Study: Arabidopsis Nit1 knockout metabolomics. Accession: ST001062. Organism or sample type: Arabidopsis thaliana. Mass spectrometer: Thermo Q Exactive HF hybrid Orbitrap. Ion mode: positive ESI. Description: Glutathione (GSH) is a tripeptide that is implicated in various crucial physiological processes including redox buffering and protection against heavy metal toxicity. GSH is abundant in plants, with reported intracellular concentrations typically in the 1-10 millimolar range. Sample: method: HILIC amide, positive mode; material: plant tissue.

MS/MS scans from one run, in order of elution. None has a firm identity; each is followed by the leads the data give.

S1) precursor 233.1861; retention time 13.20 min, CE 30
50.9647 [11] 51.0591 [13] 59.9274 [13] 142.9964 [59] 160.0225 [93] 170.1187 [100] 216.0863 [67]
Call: Ion formula C11H25N2O3+; adduct and structure open. This scan alone may not settle the call. Some main peaks are unassigned, so the spectrum may be mixed. The spectrum may be mixed.

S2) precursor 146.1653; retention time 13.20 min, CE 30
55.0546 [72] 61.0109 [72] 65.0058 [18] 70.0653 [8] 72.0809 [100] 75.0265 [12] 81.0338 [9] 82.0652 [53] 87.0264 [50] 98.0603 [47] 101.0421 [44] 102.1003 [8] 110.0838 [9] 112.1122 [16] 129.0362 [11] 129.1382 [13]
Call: Tentatively spermidine, NCCCCNCCCN (C7H19N3, [M+H]+). Some main peaks are unassigned, so the spectrum may be mixed. The spectrum may be mixed.

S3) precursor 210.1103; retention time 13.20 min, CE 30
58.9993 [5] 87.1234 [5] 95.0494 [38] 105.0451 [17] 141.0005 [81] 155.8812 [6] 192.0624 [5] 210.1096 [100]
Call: Ion formula C9H17NNaO3+; adduct and structure open. This ion alone may not settle the call.

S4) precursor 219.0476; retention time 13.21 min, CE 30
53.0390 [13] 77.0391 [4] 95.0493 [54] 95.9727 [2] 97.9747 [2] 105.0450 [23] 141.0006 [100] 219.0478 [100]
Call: [M+H]+ of C12H10O2S, probably Diphenylsulfone, O=S(=O)(c1ccccc1)c1ccccc1. Likely class: Benzene and substituted derivatives.
Peak formulas, by exact mass: 219.0478: C12H11O2S+ (precursor); 141.0006: C6H5O2S+ (*S(=O)(=O)c1ccccc1); 95.0493: C6H7O+; 53.0390: C4H5+
Candidates for C12H10O2S [M+H]+, with the chance of each: Diphenylsulfone, O=S(=O)(c1ccccc1)c1ccccc1 (90%); none of these (10%)

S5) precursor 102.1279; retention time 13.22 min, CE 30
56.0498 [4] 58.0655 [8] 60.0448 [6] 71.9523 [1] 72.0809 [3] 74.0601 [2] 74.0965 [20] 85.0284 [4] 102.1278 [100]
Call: Likely formula C6H15N ([M+H]+, ion C6H16N+). Likely class: Organonitrogen compounds.
Peak formulas, by exact mass: 102.1278: C6H16N+ (precursor); 74.0965: C4H12N+ loss of C2H4; 72.0809: C4H10N+ loss of C2H6; 58.0655: C3H8N+ loss of C3H8
Candidates for C6H15N [M+H]+, with the chance of each: Triethylamine, CCN(CC)CC (44%); none of these (56%)

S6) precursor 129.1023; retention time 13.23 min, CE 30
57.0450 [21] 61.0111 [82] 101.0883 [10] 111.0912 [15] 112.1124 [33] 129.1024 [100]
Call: Best ion formula, uncertain: C6H13N2O+.

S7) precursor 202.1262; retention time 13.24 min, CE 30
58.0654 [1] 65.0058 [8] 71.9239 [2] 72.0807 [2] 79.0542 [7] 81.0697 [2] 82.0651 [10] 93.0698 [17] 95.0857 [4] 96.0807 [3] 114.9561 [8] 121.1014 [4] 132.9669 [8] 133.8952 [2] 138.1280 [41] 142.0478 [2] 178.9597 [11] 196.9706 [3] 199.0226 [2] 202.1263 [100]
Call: [M+H]+ of C10H19NOS, probably 9-methanesulfinylnonanenitrile, C[S+]([O-])CCCCCCCCC#N. Likely class: Sulfoxides.
Peak formulas, by exact mass: 202.1263: C10H20NOS+ (precursor); 138.1280: C9H16N+ (*CCCCCCCCC#N); 121.1014: C9H13+ loss of CH7NOS; 96.0807: C6H10N+ (*CCCCCC#N); 95.0857: C7H11+; 93.0698: C7H9+; 82.0651: C5H8N+ (*CCCCC#N); 81.0697: C6H9+; 79.0542: C6H7+; 72.0807: C4H10N+; 65.0058: CH5OS+
Candidates for C10H19NOS [M+H]+, with the chance of each: 9-methanesulfinylnonanenitrile, C[S+]([O-])CCCCCCCCC#N (78%); none of these (22%)

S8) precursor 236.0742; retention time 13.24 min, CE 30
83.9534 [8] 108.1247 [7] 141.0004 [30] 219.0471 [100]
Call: Best ion formula, uncertain: C12H14NO2S+.
Peak formulas, by exact mass: 219.0471: C12H11O2S+ loss of NH3; 141.0004: C6H5O2S+ loss of C6H9N
